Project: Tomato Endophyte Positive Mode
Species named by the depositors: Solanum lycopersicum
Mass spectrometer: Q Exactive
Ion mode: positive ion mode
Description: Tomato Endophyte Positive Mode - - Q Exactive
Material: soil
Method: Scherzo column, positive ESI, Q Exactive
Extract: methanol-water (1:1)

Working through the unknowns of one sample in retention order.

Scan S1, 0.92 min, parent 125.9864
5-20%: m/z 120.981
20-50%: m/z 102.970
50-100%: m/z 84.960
Likely calcium adduct ion: CaC3H4NO2+.

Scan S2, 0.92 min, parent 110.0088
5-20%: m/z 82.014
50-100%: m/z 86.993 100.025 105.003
Likely magnesium adduct ion: MgC3H4NO2+.

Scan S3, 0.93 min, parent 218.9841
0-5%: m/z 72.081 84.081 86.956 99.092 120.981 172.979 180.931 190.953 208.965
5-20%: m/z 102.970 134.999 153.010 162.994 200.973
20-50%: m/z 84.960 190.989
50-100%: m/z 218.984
Likely calcium adduct ion: CaC8H5NO4+.

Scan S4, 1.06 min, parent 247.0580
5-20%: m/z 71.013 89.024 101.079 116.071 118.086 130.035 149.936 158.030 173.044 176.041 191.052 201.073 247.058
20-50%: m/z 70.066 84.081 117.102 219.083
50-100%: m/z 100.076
By mass alone: 118.086 C5H12NO2+, 116.071 C5H10NO2+, 100.076 C5H10NO+, 89.024 C3H5O3+, 84.081 C5H10N+, 71.013 C3H3O2+, 70.066 C4H8N+. Commonly read as 84.081 (lysine or pipecolate immonium), 70.066 (proline immonium), though other structures fit.

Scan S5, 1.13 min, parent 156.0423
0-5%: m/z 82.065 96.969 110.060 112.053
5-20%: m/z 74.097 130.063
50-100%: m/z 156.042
Best ion formula, uncertain: C5H11KNO2+. This ion alone may not settle the call.

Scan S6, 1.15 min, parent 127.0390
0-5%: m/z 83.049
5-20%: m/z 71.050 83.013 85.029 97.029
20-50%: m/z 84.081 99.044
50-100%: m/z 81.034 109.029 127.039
Losses from the precursor: H2O to 109.029, CO to 99.044, CH2O to 97.029, CH2O2 to 81.034. By mass alone: 109.029 C6H5O2+, 99.044 C5H7O2+, 97.029 C5H5O2+, 85.029 C4H5O2+, 83.013 C4H3O2+, 81.034 C5H5O+, 71.050 C4H7O+.

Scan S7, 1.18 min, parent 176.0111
0-5%: m/z 73.053 86.060 113.071 130.098 146.082
5-20%: m/z 70.066 84.081 98.060 100.076 113.079 114.055 116.071 118.086 130.087 158.081
20-50%: m/z 112.076 176.011 [C7H7KNO2+ precursor]
50-100%: m/z 132.021 [C6H7KN+ loss of CO2]
Best ion formula, uncertain: C7H7KNO2+. This ion alone may not settle the call.

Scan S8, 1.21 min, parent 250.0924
5-20%: m/z 70.066 [C4H8N+] 84.045 [C4H6NO+] 103.039 [C4H7O3+] 126.055 [C6H8NO2+] 130.050 [C5H8NO3+] 131.034 [C5H7O4+] 148.061 [C5H10NO4+] 168.066 [C8H10NO3+ loss of CH6O4] 186.113 196.061 [C9H10NO4+ loss of 3 H2O] 214.108 232.119 232.155 250.093 [C9H16NO7+ precursor]
20-50%: m/z 74.060 [C3H8NO+] 186.076 [C8H12NO4+ loss of CH2O2 + H2O]
50-100%: m/z 102.055 [C4H8NO2+] 204.087 [C8H14NO5+ loss of CH2O2]
Likely CC(O)C(NC(CCC(=O)O)C(=O)O)C(=O)O or a close isomer (C9H15NO7, [M+H]+). Class: Carboxylic acids and derivatives.
Candidates for C9H15NO7 [M+H]+, with the chance of each: 35% CC(O)C(NC(CCC(=O)O)C(=O)O)C(=O)O | 65% none of these

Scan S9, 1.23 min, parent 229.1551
0-5%: m/z 114.055 [C5H8NO2+] 114.092 116.071 [C5H10NO2+] 124.076 [C7H10NO+] 126.091 [C7H12NO+] 170.081 [C8H12NO3+ loss of C3H9N]
5-20%: m/z 70.066 [C4H8N+]
20-50%: m/z 142.087 [C7H12NO2+ loss of C4H9NO]
50-100%: m/z 229.155 [C11H21N2O3+ precursor]
Tentatively Tmap, CC(C(=O)N1CCCC1C(=O)[O-])[N+](C)(C)C (C11H21N2O3, [M]+).
Candidates for C11H20N2O3 [M]+, with the chance of each: 69% Tmap, CC(C(=O)N1CCCC1C(=O)[O-])[N+](C)(C)C | 31% none of these

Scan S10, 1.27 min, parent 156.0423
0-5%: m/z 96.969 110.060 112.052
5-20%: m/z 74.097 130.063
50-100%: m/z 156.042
Losses from the precursor: C3H9N to 96.969.

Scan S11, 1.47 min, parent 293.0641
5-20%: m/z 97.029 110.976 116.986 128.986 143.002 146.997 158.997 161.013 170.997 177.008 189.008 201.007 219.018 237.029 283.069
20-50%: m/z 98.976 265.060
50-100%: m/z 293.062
By mass alone: 97.029 C5H5O2+.

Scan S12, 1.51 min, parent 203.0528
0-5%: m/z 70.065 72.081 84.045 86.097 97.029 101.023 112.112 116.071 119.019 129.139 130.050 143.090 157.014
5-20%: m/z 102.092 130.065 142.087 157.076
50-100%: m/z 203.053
By mass alone: 157.076 C10H9N2+, 157.014 C6H5O5+, 130.065 C9H8N+, 130.050 C5H8NO3+, 84.045 C4H6NO+. Commonly read as 130.065 (indole methylene), 84.045 (glutamate or glutamine fragment), though other structures fit.

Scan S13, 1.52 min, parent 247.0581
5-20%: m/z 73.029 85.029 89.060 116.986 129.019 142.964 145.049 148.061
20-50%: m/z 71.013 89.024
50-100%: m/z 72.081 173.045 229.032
Best ion formula, uncertain: C11H12NaO5+. This ion alone may not settle the call.

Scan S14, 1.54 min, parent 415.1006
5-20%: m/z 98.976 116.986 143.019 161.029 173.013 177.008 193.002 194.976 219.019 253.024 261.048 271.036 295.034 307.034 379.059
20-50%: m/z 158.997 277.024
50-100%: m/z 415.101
Not annotated.

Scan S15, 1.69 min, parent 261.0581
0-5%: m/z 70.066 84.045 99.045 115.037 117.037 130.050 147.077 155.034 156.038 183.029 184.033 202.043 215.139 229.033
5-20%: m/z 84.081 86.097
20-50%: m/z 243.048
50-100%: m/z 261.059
Losses from the precursor: H2O to 243.048. By mass alone: 130.050 C5H8NO3+, 99.045 C5H7O2+, 70.066 C4H8N+.
